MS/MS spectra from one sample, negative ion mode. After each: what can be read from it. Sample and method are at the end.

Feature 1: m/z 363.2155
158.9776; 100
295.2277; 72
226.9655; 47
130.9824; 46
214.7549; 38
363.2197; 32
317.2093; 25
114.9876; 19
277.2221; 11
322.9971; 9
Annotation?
Composition C19H32NaO5-; not identified further. Another ion of the same compound would help confirm this. Some main peaks are unassigned, so the spectrum may be mixed. The spectrum may be mixed. Retention time: 487 s. Energy setting: 40.

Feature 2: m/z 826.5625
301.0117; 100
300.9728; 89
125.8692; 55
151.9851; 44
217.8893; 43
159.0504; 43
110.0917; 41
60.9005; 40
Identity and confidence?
Tentative composition C45H81NO10P-. A better scan would help confirm this. Retention time: 487 s. Energy setting: 40.

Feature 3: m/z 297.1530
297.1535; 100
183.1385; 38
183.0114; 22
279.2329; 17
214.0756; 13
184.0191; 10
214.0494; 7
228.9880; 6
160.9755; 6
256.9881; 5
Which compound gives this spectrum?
C16H25O3S-; most likely C16H26O3S as [M-H]-. No structure assigned. A better scan would help confirm this. Confidence 0.93. The spectrum may be mixed. Retention time: 486 s. Energy setting: 40.
Chance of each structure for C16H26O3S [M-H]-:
4-decan-3-ylbenzenesulfonic acid, CCCCCCCC(CC)c1ccc(S(=O)(=O)O)cc1, p=0.17
4-decan-2-ylbenzenesulfonic acid, CCCCCCCCC(C)c1ccc(S(=O)(=O)O)cc1, p=0.06
4-decylbenzenesulfonic acid, CCCCCCCCCCc1ccc(S(=O)(=O)O)cc1, p=0.04
4-decan-5-ylbenzenesulfonic acid, CCCCCC(CCCC)c1ccc(S(=O)(=O)O)cc1, p=0.04
C10-LAS, CCCCCCC(CCC)c1ccc(S(=O)(=O)O)cc1, p=0.03
not listed, p=0.66

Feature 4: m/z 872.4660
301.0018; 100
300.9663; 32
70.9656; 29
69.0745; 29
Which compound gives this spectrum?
Main product ions: 301.0018 C7H9O13-, 300.9663 C6H5O14-. Tentative composition C43H70NO17-. Confidence 0.59. Retention time: 486 s. Energy setting: 40.
Chance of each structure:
josamycin, COC1C(OC(C)=O)CC(=O)OC(C)CC=CC=CC(O)C(C)CC(CC=O)C1OC1OC(C)C(OC2CC(C)(O)C(OC(=O)CC(C)C)C(C)O2)C(N(C)C)C1O as [M+HCOO]-, p=0.26
midecamycin, CCC(=O)OC1CC(=O)OC(C)CC=CC=CC(O)C(C)CC(CC=O)C(OC2OC(C)C(OC3CC(C)(O)C(OC(=O)CC)C(C)O3)C(N(C)C)C2O)C1OC as [M+CH3COO]-, p=0.08
Rokitamycin, CCCC(=O)OC1C(C)OC(OC2C(C)OC(OC3C(CC=O)CC(C)C(O)C=CC=CCC(C)OC(=O)CC(O)C3OC)C(O)C2N(C)C)CC1(C)OC(=O)CC as [M+HCOO]-, p=0.04
CCCC(=O)OC1C(C)OC(OC2C(C)OC(OC3C(CC=O)CC(C)C(O)C=CC=CCC(C)OC(=O)CC(OC(=O)CC)C3OC)C(O)C2N(C)C)CC1(C)O as [M+HCOO]-, p=0.03
COC1C(OC(C)=O)CC(=O)OC(C)CC=CC=CC(O)C(C)CC(CC=O)C1OC1OC(C)C(OC2CC(C)(OC(=O)CC(C)C)C(O)C(C)O2)C(N(C)C)C1O as [M+HCOO]-, p=0.03
not listed, p=0.56

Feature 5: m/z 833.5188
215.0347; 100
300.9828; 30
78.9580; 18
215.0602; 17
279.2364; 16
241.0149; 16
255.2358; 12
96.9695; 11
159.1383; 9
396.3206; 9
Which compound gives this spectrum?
Tentative composition C43H78O13P-. Retention time: 487 s. Energy setting: 40.

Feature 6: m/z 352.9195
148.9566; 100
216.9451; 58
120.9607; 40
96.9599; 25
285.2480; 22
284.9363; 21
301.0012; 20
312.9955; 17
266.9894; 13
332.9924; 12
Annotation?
Reads as inorganic or metal-containing ion. Confidence 0.80. The spectrum may be mixed. Retention time: 486 s. Energy setting: 40.

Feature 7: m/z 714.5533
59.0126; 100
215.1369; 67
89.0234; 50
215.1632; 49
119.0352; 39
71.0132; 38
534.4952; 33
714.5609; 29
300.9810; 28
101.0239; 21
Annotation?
Tentative composition C40H76NO9-. A better scan would help confirm this. Confidence 0.72. Retention time: 487 s. Energy setting: 40.

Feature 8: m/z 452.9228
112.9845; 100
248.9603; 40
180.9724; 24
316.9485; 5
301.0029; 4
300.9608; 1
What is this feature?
Reads as inorganic or metal-containing ion. Confidence 0.80. Retention time: 486 s. Energy setting: 40.

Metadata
Species: Triticum aestivum
MS platform: Thermo Q Exactive HF-X Orbitrap
This injection: extract: 80% methanol; material: grain; method: negative polarity, C18; strain: Zhengmai 7698; sample source: wheat grains; cultivar: ZM7698
Title: Comparative untargeted metabolomics analysis the wheat grains in cultivars zhengmai 7698 and zhoumai 22
